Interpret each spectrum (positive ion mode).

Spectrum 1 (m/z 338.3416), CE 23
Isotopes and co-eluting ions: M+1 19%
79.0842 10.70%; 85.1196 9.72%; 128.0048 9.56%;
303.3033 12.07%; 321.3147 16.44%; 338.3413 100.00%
Composition C22H44NO+; not identified further. tR 273 s.

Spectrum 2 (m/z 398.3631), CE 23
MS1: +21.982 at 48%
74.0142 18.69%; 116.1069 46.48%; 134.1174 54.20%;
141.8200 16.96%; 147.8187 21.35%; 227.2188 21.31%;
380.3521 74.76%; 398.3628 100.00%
Likely formula C24H47NO3 ([M+H]+, ion C24H48NO3+). Likely class: Fatty Acyls. Confidence 0.85. tR 273 s.
Annotated peaks: m/z 116.1069 C6H14NO+; m/z 134.1174 C6H16NO2+; m/z 380.3521 C24H46NO2+; m/z 398.3628 C24H48NO3+ precursor

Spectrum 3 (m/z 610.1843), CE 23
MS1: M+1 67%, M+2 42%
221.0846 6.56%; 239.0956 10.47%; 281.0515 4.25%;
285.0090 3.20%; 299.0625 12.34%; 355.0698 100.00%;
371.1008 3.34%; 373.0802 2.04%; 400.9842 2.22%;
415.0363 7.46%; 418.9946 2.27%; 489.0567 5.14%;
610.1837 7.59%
Reads as siloxane background ion. Confidence 0.95. tR 273 s.

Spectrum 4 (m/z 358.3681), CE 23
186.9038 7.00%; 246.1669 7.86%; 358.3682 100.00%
Tentative composition C22H48NO2+. A better scan would help confirm this. The spectrum may be mixed. tR 274 s.

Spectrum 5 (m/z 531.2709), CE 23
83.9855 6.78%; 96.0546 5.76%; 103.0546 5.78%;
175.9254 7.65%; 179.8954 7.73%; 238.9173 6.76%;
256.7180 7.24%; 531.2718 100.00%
Tentative composition C24H45NaO9P+. Another ion of the same compound would help confirm this. The spectrum may be mixed. tR 275 s.

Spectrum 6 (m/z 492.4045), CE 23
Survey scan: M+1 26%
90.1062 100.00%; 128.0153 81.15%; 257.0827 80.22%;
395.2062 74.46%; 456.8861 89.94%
Tentative composition C30H54NO4+. A better scan would help confirm this. Much of the strong signal is not assigned to this ion. tR 275 s.

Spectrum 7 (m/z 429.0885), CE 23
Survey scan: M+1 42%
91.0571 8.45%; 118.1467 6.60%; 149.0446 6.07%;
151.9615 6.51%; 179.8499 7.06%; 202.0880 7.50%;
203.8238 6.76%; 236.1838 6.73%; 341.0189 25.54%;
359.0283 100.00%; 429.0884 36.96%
Reads as siloxane background ion. Confidence 0.95. tR 276 s.

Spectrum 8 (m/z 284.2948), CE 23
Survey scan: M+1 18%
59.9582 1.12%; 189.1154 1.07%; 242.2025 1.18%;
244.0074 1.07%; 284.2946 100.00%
Tentative composition C18H38NO+. tR 276 s.

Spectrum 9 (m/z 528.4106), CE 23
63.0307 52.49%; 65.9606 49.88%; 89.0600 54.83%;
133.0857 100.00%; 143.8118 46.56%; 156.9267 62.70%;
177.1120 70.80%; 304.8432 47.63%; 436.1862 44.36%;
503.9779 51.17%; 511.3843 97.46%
Tentative composition C26H58NO9+. Confidence 0.74. tR 277 s.
Annotated peaks: m/z 89.0600 C4H9O2+; m/z 133.0857 C6H13O3+; m/z 177.1120 C8H17O4+; m/z 511.3843 C26H55O9+

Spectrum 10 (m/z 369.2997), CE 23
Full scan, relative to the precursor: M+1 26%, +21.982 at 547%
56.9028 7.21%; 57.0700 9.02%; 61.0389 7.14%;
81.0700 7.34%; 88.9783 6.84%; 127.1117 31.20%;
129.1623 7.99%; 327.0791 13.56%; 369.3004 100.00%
Tentative composition C22H41O4+. tR 277 s.
Annotated peaks: m/z 57.0700 C4H9+; m/z 81.0700 C6H9+; m/z 127.1117 C8H15O+; m/z 369.3004 C22H41O4+ precursor

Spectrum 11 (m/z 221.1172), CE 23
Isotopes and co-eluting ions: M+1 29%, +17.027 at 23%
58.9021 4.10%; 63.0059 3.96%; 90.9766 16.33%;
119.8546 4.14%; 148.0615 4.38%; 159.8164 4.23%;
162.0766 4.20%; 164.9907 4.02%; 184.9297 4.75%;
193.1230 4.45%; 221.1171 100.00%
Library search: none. No formula scored well. Losses from the precursor: CO to 193.1230. tR 277 s.

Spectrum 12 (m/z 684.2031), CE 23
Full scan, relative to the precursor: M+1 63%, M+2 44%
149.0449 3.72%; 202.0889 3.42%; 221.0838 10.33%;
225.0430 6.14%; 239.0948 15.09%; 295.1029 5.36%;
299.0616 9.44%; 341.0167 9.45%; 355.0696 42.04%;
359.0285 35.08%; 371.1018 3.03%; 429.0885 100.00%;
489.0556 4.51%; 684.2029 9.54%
Reads as siloxane background ion. Confidence 0.95. tR 278 s.

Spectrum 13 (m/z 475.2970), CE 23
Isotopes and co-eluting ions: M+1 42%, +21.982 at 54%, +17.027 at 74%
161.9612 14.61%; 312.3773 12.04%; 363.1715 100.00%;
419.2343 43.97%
Tentative composition C28H44O4P+. Confidence 0.85. tR 278 s.
Annotated peaks: m/z 363.1715 C20H28O4P+; m/z 419.2343 C24H36O4P+
Ranked candidates for C28H43O4P [M+H]+: bis(2,4-ditert-butylphenyl) hydrogen phosphate, CC(C)(C)c1ccc(OP(=O)(O)Oc2ccc(C(C)(C)C)cc2C(C)(C)C)c(C(C)(C)C)c1, p=30%; CC(C)(C)CC(C)(C)c1ccc(OP(=O)(O)Oc2ccc(C(C)(C)CC(C)(C)C)cc2)cc1, p=29%; bis(4-octylphenyl) hydrogen phosphate, CCCCCCCCc1ccc(OP(=O)(O)Oc2ccc(CCCCCCCC)cc2)cc1, p=5%; something else, p=36%

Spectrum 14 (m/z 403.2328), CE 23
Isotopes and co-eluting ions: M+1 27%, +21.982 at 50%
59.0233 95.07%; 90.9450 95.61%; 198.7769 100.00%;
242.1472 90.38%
Tentative composition C20H35O8+. May be an in-source fragment. Much of the strong signal is not assigned to this ion. tR 279 s.

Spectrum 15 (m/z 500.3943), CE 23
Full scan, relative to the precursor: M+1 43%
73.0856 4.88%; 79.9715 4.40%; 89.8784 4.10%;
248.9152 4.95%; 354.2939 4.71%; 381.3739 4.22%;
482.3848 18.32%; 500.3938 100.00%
Composition C28H54NO6+; not identified further. A better scan would help confirm this. tR 279 s.

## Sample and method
Organism: Homo sapiens
MS platform: Thermo Orbitrap Exploris 240
Strain: HFF-hTERT fibroblasts
Time: 48 hours post infection
Treatment: HCMV infection (TB40/E-GFP)
Material: cultured fibroblast cells
Sample metadata: chromatography: Reversed phase; Phenomenex Kinetex C18 (100 x 2.1mm,2.6um)
Study: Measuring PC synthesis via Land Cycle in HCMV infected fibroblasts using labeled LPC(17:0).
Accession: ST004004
